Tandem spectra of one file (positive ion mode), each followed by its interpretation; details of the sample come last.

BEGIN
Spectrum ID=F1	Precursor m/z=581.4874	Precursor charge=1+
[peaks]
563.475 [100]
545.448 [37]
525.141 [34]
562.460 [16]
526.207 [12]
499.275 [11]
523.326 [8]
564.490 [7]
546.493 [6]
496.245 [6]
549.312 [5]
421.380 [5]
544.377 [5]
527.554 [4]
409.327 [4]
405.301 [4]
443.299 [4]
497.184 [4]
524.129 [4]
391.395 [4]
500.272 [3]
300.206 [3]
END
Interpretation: Tentative composition C34H65N2O5+. It comes off at 10.3 min.

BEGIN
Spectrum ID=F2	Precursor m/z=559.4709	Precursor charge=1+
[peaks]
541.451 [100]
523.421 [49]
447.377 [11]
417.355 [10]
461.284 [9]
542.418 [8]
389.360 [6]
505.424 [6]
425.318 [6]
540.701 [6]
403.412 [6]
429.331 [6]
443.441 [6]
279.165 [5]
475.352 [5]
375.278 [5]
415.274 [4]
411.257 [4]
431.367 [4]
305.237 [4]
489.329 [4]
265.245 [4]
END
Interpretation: The ion is C36H63O4+. This scan alone may not settle the call. Much of the strong signal is not assigned to this ion. It comes off at 10.4 min.

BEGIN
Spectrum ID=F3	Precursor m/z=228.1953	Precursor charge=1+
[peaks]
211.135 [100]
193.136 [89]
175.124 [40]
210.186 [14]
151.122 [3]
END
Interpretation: Tentative composition C13H26NO2+. This scan alone may not settle the call. Much of the strong signal is not assigned to this ion. It comes off at 10.5 min.

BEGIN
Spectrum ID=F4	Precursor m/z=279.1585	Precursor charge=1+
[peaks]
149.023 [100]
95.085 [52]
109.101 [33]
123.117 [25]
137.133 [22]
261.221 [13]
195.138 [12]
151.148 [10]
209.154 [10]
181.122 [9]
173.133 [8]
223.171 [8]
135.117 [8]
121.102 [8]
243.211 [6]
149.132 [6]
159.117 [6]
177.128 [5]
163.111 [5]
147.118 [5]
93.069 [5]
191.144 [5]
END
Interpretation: Ion C16H23O4+, likely [M+H]+ of C16H22O4; structure open. It comes off at 10.5 min.
Assigned peaks: 93.069 = C7H9+; 95.085 = C7H11+; 109.101 = C8H13+; 121.102 = C9H13+; 123.117 = C9H15+; 135.117 = C10H15+; 137.133 = C10H17+; 149.023 = C8H5O3+; 149.132 = C11H17+; 151.148 = C11H19+; 159.117 = C12H15+; 163.111 = C11H15O+; 173.133 = C13H17+; 177.128 = C12H17O+; 181.122 = C11H17O2+ loss of C5H6O2; 191.144 = C13H19O+ loss of C3H4O3; 195.138 = C12H19O2+ loss of C4H4O2; 209.154 = C13H21O2+ loss of C3H2O2
Possible structures for C16H22O4 [M+H]+ (probability): Dibutyl phthalate, CCCCOC(=O)c1ccccc1C(=O)OCCCC 0.30; Diisobutyl phthalate, CC(C)COC(=O)c1ccccc1C(=O)OCC(C)C 0.10; MEHP, CCCCC(CC)COC(=O)c1ccccc1C(=O)O 0.04; none of these 0.56

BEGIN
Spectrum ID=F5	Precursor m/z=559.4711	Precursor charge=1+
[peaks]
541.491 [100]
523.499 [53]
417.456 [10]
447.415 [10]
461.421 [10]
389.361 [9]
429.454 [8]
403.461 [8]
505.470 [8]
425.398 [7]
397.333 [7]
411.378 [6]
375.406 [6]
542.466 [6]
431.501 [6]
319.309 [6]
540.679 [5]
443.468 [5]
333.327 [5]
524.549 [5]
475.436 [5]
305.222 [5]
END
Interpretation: The ion is C36H63O4+. This scan alone may not settle the call. Much of the strong signal is not assigned to this ion. It comes off at 10.5 min.

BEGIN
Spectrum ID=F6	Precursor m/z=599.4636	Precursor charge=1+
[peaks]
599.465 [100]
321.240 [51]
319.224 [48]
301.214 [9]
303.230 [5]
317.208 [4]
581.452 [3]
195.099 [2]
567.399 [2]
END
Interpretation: Ion C36H64NaO5+, likely [M+Na]+ of C36H64O5; structure open. It comes off at 10.6 min.
Assigned peaks: 301.214 = C18H30NaO2+; 303.230 = C18H32NaO2+; 317.208 = C18H30NaO3+; 319.224 = C18H32NaO3+; 321.240 = C18H34NaO3+; 581.452 = C36H62NaO4+ loss of H2O; 599.465 = C36H64NaO5+ (precursor)

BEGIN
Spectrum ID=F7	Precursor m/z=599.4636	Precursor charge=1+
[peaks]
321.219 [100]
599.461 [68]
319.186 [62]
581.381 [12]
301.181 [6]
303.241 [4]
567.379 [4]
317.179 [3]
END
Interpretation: Ion C36H64NaO5+, likely [M+Na]+ of C36H64O5; structure open. This scan alone may not settle the call. It comes off at 10.6 min.

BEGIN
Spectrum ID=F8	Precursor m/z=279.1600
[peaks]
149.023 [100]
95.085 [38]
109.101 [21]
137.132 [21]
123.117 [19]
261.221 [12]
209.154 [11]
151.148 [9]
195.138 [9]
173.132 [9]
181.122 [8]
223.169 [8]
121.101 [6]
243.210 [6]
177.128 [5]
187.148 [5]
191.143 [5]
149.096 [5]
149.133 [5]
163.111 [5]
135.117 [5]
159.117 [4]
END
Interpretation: Ion C16H23O4+, likely [M+H]+ of C16H22O4; structure open. It comes off at 10.6 min.
Assigned peaks: 95.085 = C7H11+; 109.101 = C8H13+; 121.101 = C9H13+; 123.117 = C9H15+; 135.117 = C10H15+; 137.132 = C10H17+; 149.023 = C8H5O3+; 149.096 = C10H13O+; 149.133 = C11H17+; 151.148 = C11H19+; 159.117 = C12H15+; 163.111 = C11H15O+; 173.132 = C13H17+; 177.128 = C12H17O+; 181.122 = C11H17O2+ loss of C5H6O2; 187.148 = C14H19+ loss of C2H4O4; 191.143 = C13H19O+ loss of C3H4O3; 195.138 = C12H19O2+ loss of C4H4O2; 209.154 = C13H21O2+ loss of C3H2O2; 223.169 = C14H23O2+ loss of C2O2
Possible structures for C16H22O4 [M+H]+ (probability): Dibutyl phthalate, CCCCOC(=O)c1ccccc1C(=O)OCCCC 0.30; Diisobutyl phthalate, CC(C)COC(=O)c1ccccc1C(=O)OCC(C)C 0.10; MEHP, CCCCC(CC)COC(=O)c1ccccc1C(=O)O 0.04; none of these 0.56

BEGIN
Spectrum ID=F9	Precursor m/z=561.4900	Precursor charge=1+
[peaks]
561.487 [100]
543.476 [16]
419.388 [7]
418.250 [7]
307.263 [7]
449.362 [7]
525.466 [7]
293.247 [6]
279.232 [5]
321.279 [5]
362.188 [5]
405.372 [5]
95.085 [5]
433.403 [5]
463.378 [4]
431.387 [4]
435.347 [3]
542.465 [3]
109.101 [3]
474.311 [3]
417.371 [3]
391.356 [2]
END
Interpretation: Low-mass fragments fit 109.101 C8H13+, 95.085 C7H11+. It comes off at 10.6 min.

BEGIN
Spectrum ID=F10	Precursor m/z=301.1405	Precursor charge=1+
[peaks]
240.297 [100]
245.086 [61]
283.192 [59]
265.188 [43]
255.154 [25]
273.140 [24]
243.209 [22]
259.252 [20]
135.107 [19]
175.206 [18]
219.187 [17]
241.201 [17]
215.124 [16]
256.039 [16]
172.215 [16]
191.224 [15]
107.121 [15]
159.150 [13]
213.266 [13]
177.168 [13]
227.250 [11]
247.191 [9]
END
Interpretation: Tentative composition C16H22NaO4+. Much of the strong signal is not assigned to this ion. It comes off at 10.7 min.

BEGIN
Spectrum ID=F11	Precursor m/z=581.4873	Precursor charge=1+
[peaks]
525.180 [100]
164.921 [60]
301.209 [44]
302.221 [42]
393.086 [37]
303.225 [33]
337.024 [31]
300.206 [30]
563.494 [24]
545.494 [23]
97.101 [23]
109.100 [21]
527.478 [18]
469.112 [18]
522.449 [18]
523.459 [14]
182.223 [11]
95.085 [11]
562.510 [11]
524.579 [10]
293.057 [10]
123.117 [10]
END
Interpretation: Low-mass fragments fit 109.100 C8H13+, 97.101 C7H13+, 95.085 C7H11+. It comes off at 10.7 min.

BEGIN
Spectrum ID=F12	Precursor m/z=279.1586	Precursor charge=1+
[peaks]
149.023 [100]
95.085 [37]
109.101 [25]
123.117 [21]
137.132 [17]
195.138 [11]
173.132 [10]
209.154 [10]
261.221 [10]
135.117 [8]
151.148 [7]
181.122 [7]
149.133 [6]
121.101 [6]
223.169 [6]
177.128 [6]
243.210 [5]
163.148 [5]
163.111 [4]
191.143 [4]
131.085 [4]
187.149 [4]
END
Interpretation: Ion C16H23O4+, likely [M+H]+ of C16H22O4; structure open. This scan alone may not settle the call. It comes off at 10.8 min.
Assigned peaks: 95.085 = C7H11+; 109.101 = C8H13+; 121.101 = C9H13+; 123.117 = C9H15+; 131.085 = C10H11+; 135.117 = C10H15+; 137.132 = C10H17+; 149.023 = C8H5O3+; 149.133 = C11H17+; 151.148 = C11H19+; 163.111 = C11H15O+; 163.148 = C12H19+; 173.132 = C13H17+; 177.128 = C12H17O+; 181.122 = C11H17O2+ loss of C5H6O2; 191.143 = C13H19O+ loss of C3H4O3; 195.138 = C12H19O2+ loss of C4H4O2; 209.154 = C13H21O2+ loss of C3H2O2; 223.169 = C14H23O2+ loss of C2O2
Possible structures for C16H22O4 [M+H]+ (probability): Dibutyl phthalate, CCCCOC(=O)c1ccccc1C(=O)OCCCC 0.17; Octyl hydrogen phthalate, CCCCCCCCOC(=O)c1ccccc1C(=O)O 0.05; none of these 0.78

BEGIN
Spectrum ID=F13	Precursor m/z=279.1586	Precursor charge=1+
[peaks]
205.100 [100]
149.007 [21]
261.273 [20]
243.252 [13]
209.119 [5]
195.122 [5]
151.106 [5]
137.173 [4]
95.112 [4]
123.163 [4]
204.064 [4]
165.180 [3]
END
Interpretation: Tentative composition C16H23O4+. This scan alone may not settle the call. It comes off at 10.8 min.

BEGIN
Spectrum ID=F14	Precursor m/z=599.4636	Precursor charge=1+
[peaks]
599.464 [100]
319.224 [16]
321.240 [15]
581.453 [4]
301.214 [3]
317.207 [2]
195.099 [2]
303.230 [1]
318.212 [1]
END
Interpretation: Ion C36H64NaO5+, likely [M+Na]+ of C36H64O5; structure open. It comes off at 10.8 min.
Assigned peaks: 195.099 = C9H16NaO3+; 301.214 = C18H30NaO2+; 303.230 = C18H32NaO2+; 317.207 = C18H30NaO3+; 319.224 = C18H32NaO3+; 321.240 = C18H34NaO3+; 581.453 = C36H62NaO4+ loss of H2O; 599.464 = C36H64NaO5+ (precursor)

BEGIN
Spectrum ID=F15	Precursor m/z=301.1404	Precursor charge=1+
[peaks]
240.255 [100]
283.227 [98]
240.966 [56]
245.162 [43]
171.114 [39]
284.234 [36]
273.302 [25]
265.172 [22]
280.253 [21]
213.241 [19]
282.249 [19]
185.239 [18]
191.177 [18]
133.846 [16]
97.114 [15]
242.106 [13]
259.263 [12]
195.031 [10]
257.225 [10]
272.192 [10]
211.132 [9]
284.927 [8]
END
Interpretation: Tentative composition C16H22NaO4+. This scan alone may not settle the call. Much of the strong signal is not assigned to this ion. It comes off at 10.8 min.

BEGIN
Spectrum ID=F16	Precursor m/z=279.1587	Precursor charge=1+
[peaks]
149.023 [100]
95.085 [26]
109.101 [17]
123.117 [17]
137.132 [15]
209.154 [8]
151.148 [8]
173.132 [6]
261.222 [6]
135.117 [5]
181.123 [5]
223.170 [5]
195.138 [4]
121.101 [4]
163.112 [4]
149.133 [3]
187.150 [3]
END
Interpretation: Ion C16H23O4+, likely [M+H]+ of C16H22O4; structure open. It comes off at 10.9 min.
Assigned peaks: 95.085 = C7H11+; 109.101 = C8H13+; 121.101 = C9H13+; 123.117 = C9H15+; 135.117 = C10H15+; 137.132 = C10H17+; 149.023 = C8H5O3+; 151.148 = C11H19+; 173.132 = C13H17+; 181.123 = C11H17O2+ loss of C5H6O2; 195.138 = C12H19O2+ loss of C4H4O2; 209.154 = C13H21O2+ loss of C3H2O2
Possible structures for C16H22O4 [M+H]+ (probability): Dibutyl phthalate, CCCCOC(=O)c1ccccc1C(=O)OCCCC 0.30; Diisobutyl phthalate, CC(C)COC(=O)c1ccccc1C(=O)OCC(C)C 0.07; MEHP, CCCCC(CC)COC(=O)c1ccccc1C(=O)O 0.05; none of these 0.58

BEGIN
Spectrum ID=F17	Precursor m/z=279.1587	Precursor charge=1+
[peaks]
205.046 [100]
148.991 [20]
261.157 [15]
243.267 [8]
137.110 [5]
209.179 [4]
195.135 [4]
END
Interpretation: The ion is C16H23O4+. This scan alone may not settle the call. Much of the strong signal is not assigned to this ion. It comes off at 10.9 min.

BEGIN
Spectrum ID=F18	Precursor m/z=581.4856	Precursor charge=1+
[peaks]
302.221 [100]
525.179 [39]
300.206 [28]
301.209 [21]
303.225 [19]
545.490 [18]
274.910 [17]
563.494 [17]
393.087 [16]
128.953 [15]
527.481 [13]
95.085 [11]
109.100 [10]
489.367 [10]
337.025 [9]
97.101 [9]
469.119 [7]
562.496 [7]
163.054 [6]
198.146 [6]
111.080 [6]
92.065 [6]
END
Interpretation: Low-mass fragments fit 163.054 C13H7+, 111.080 C7H11O+, 97.101 C7H13+, 95.085 C7H11+. It comes off at 10.9 min.

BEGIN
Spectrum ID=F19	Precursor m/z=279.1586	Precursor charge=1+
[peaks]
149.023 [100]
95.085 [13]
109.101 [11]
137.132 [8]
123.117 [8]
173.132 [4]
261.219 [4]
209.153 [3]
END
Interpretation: Ion C16H23O4+, likely [M+H]+ of C16H22O4; structure open. Class: Benzene and substituted derivatives. It comes off at 11.1 min.
Assigned peaks: 95.085 = C7H11+; 109.101 = C8H13+; 123.117 = C9H15+; 137.132 = C10H17+; 149.023 = C8H5O3+; 173.132 = C13H17+
Possible structures for C16H22O4 [M+H]+ (probability): Dibutyl phthalate, CCCCOC(=O)c1ccccc1C(=O)OCCCC 0.30; Diisobutyl phthalate, CC(C)COC(=O)c1ccccc1C(=O)OCC(C)C 0.07; MEHP, CCCCC(CC)COC(=O)c1ccccc1C(=O)O 0.05; none of these 0.58

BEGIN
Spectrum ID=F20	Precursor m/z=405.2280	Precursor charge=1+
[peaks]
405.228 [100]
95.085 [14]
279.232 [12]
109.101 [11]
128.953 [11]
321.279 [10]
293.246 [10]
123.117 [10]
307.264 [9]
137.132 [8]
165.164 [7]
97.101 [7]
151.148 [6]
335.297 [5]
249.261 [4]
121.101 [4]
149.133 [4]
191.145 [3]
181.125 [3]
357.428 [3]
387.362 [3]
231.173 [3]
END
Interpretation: Low-mass fragments fit 165.164 C12H21+, 151.148 C11H19+, 137.132 C10H17+, 123.117 C9H15+, 121.101 C9H13+, 109.101 C8H13+, 97.101 C7H13+, 95.085 C7H11+. It comes off at 11.1 min.

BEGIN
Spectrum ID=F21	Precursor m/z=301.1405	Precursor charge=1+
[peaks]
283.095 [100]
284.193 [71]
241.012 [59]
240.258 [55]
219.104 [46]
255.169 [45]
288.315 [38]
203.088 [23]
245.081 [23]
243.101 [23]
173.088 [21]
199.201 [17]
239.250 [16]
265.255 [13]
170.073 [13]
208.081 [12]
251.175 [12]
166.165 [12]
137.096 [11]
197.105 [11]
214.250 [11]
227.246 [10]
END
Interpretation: Tentative composition C16H22NaO4+. Much of the strong signal is not assigned to this ion. It comes off at 11.2 min.

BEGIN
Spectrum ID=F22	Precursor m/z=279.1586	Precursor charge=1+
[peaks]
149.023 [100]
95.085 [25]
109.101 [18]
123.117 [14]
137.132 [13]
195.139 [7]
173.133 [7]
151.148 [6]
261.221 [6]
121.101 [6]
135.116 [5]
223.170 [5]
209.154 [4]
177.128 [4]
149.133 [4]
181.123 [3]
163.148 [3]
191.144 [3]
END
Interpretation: Ion C16H23O4+, likely [M+H]+ of C16H22O4; structure open. It comes off at 11.2 min.
Assigned peaks: 95.085 = C7H11+; 109.101 = C8H13+; 121.101 = C9H13+; 123.117 = C9H15+; 135.116 = C10H15+; 137.132 = C10H17+; 149.023 = C8H5O3+; 151.148 = C11H19+; 173.133 = C13H17+; 177.128 = C12H17O+; 195.139 = C12H19O2+ loss of C4H4O2; 209.154 = C13H21O2+ loss of C3H2O2; 223.170 = C14H23O2+ loss of C2O2
Possible structures for C16H22O4 [M+H]+ (probability): Dibutyl phthalate, CCCCOC(=O)c1ccccc1C(=O)OCCCC 0.30; Diisobutyl phthalate, CC(C)COC(=O)c1ccccc1C(=O)OCC(C)C 0.10; MEHP, CCCCC(CC)COC(=O)c1ccccc1C(=O)O 0.04; none of these 0.56

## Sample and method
Source: Homo sapiens
Acquired on: LTQ Velos ETD
Preparation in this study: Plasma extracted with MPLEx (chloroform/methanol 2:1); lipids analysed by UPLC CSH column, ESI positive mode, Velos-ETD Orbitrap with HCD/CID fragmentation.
This injection: method: LC-MS/MS lipidomics, positive mode; material: blood plasma; clinical group: undiagnosed disease network participant (proband or relative)
Title: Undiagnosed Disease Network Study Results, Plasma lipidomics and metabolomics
